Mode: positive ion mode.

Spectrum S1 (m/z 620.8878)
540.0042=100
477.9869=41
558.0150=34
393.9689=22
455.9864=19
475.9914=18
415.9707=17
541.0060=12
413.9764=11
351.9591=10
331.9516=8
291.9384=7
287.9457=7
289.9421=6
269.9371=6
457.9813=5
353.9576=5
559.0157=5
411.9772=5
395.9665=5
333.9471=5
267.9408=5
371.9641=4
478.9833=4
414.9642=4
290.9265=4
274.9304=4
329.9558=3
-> Reads as inorganic or metal-containing ion. It comes off at 1.2 min.

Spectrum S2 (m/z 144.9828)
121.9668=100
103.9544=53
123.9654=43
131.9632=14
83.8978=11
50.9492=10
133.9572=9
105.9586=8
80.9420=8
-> Reads as inorganic or metal-containing ion. It comes off at 12.2 min.

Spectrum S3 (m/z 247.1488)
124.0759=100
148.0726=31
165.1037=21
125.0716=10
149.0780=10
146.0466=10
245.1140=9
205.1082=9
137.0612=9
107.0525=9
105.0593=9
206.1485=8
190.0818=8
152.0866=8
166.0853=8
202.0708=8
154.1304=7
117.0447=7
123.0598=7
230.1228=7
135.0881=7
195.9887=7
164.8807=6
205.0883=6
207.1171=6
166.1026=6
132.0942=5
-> The ion at 124.0759 would be the monomer if this is a proton-bound dimer. It comes off at 14.3 min.

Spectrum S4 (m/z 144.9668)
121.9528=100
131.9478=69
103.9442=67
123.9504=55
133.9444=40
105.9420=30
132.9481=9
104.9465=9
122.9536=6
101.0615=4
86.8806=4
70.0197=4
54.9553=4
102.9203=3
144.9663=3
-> Reads as inorganic or metal-containing ion. It comes off at 14.6 min.

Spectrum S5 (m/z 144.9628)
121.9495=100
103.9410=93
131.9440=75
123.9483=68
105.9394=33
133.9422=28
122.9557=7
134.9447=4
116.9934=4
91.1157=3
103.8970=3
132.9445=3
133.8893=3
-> Reads as inorganic or metal-containing ion. It comes off at 15.1 min.

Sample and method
Source: Homo sapiens
Acquired on: maXis
Study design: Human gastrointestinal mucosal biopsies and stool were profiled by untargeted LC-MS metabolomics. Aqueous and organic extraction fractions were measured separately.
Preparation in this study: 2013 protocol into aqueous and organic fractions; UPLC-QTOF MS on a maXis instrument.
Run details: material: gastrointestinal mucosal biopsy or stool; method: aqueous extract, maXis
Title: Human dataset
